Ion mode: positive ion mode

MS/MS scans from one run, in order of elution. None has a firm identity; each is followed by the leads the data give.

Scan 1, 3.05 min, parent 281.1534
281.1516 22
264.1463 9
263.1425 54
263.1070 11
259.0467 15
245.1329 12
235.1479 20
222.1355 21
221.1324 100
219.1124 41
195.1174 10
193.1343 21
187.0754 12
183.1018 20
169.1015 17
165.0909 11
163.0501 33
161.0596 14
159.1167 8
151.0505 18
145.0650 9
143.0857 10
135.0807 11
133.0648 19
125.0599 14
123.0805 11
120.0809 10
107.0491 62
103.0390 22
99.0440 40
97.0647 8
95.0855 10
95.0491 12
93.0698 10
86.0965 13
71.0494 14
Mass differences fit H2O to 263.1425, 2 H2O to 245.1329, CH2O2 to 235.1479, C2H4O2 to 221.1324. Small ions: 169.1015 C13H13+, 159.1167 C12H15+, 143.0857 C11H11+, 135.0807 C9H11O+, 125.0599 C7H9O2+, 123.0805 C8H11O+, 120.0809 C8H10N+, 107.0491 C7H7O+, 103.0390 C4H7O3+, 99.0440 C5H7O2+, 97.0647 C6H9O+, 95.0855 C7H11+, 95.0491 C6H7O+, 93.0698 C7H9+, 86.0965 C5H12N+, 71.0494 C4H7O+.

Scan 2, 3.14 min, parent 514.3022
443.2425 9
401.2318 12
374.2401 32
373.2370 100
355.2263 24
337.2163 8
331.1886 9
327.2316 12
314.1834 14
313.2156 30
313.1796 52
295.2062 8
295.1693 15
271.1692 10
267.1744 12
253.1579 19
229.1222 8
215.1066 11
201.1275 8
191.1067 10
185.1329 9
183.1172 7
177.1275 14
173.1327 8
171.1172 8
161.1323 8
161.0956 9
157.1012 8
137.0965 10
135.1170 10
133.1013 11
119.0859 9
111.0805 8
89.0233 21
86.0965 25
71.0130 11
Small ions: 173.1327 C13H17+, 171.1172 C13H15+, 161.1323 C12H17+, 157.1012 C12H13+, 137.0965 C9H13O+, 135.1170 C10H15+, 133.1013 C10H13+, 119.0859 C9H11+, 111.0805 C7H11O+, 89.0233 C3H5O3+, 86.0965 C5H12N+, 71.0130 C3H3O2+. Possible markers: 86.0965 (leucine or isoleucine immonium).

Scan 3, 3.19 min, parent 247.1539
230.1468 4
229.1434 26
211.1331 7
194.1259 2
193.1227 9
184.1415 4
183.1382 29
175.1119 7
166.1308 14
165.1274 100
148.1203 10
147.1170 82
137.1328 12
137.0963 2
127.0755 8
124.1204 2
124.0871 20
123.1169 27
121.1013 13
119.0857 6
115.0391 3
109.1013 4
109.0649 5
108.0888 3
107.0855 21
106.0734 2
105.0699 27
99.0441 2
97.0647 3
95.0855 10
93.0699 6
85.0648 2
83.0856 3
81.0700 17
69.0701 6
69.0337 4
Tentatively 5-hydroxydodecanedioic acid, O=C(O)CCCCCCC(O)CCCC(=O)O or a related isomer (C12H22O5, [M+H]+). (p = 0.52).
Possible structures for C12H22O5 [M+H]+ (probability): 3-hydroxydodecanedioic acid, O=C(O)CCCCCCCCC(O)CC(=O)O, p=0.10; 5-hydroxydodecanedioic acid, O=C(O)CCCCCCC(O)CCCC(=O)O, p=0.04; 2-hydroxydodecanedioic acid, O=C(O)CCCCCCCCCC(O)C(=O)O, p=0.04; something else, p=0.82
Peaks: 229.1434 C12H21O4+; 211.1331 C12H19O3+; 193.1227 C12H17O2+; 183.1382 C11H19O2+; 175.1119 C12H15O+; 165.1274 C11H17O+; 147.1170 C11H15+; 137.1328 C10H17+; 127.0755 C7H11O2+; 123.1169 C9H15+; 121.1013 C9H13+; 119.0857 C9H11+; 109.0649 C7H9O+; 107.0855 C8H11+; 105.0699 C8H9+; 95.0855 C7H11+; 93.0699 C7H9+; 81.0700 C6H9+; 69.0701 C5H9+; 69.0337 C4H5O+

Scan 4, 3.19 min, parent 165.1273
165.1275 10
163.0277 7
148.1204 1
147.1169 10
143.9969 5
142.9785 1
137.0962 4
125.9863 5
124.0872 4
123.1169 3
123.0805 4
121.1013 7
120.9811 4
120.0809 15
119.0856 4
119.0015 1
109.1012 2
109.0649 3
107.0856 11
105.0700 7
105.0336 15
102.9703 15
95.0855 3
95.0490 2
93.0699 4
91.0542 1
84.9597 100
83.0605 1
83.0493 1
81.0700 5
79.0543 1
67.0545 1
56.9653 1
Mass differences fit H2O to 147.1169. Small ions: 147.1169 C11H15+, 121.1013 C9H13+, 120.0809 C8H10N+, 107.0856 C8H11+, 105.0700 C8H9+. Possible markers: 120.0809 (phenylalanine immonium).

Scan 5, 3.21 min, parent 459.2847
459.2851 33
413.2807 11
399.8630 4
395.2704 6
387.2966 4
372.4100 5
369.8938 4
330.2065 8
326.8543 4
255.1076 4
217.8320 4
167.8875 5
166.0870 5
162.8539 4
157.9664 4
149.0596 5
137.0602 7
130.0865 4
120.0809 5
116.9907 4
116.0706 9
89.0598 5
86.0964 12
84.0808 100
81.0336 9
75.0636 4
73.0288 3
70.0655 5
Ion formula probably C26H39N2O5+. (p = 0.83).
Peaks: 459.2851 C26H39N2O5+ (precursor); 413.2807 C25H37N2O3+; 395.2704 C25H35N2O2+; 330.2065 C20H28NO3+; 166.0870 C9H12NO2+; 149.0596 C9H9O2+; 137.0602 C8H9O2+; 130.0865 C6H12NO2+; 120.0809 C8H10N+; 116.0706 C5H10NO2+; 86.0964 C5H12N+; 84.0808 C5H10N+; 81.0336 C5H5O+; 70.0655 C4H8N+

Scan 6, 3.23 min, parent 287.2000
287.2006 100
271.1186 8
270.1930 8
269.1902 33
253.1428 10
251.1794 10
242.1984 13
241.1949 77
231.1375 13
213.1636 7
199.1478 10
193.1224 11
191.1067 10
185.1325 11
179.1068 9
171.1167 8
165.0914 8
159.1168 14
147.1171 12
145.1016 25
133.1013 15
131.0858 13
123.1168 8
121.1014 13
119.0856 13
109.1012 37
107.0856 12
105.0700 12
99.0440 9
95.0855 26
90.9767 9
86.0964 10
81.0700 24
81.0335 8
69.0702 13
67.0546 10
Mass differences fit H2O to 269.1902, 2 H2O to 251.1794, CH2O2 to 241.1949, C4H8 to 231.1375. Small ions: 171.1167 C13H15+, 165.0914 C10H13O2+, 159.1168 C12H15+, 147.1171 C11H15+, 145.1016 C11H13+, 133.1013 C10H13+, 131.0858 C10H11+, 123.1168 C9H15+, 121.1014 C9H13+, 119.0856 C9H11+, 109.1012 C8H13+, 107.0856 C8H11+, 105.0700 C8H9+, 99.0440 C5H7O2+, 95.0855 C7H11+, 86.0964 C5H12N+, 81.0700 C6H9+, 81.0335 C5H5O+, 69.0702 C5H9+, 67.0546 C5H7+.

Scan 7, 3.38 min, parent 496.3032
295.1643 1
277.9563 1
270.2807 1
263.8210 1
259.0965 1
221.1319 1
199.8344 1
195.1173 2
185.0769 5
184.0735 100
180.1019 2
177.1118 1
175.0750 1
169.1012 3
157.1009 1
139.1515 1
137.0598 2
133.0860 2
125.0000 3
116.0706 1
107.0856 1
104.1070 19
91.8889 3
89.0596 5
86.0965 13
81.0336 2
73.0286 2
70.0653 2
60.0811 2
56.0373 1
Likely the lipid PC 15:0 (C23H46NO8P, [M+H]+). (p = 0.81).
Peaks: 184.0735 C5H15NO4P+; 104.1070 C5H14NO+; 89.0596 C4H9O2+; 86.0965 C5H12N+

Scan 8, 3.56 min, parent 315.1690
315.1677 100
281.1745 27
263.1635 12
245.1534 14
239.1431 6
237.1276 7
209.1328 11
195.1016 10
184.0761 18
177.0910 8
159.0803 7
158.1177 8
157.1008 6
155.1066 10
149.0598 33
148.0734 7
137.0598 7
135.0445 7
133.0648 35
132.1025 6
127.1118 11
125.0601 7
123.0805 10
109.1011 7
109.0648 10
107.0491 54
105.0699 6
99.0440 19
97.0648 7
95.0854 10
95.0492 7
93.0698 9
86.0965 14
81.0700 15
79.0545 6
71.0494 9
Small ions: 158.1177 C8H16NO2+, 157.1008 C12H13+, 155.1066 C9H15O2+, 137.0598 C8H9O2+, 127.1118 C8H15O+, 125.0601 C7H9O2+, 123.0805 C8H11O+, 109.1011 C8H13+, 109.0648 C7H9O+, 107.0491 C7H7O+, 105.0699 C8H9+, 99.0440 C5H7O2+, 97.0648 C6H9O+, 95.0854 C7H11+, 95.0492 C6H7O+, 93.0698 C7H9+, 86.0965 C5H12N+, 81.0700 C6H9+, 79.0545 C6H7+, 71.0494 C4H7O+.
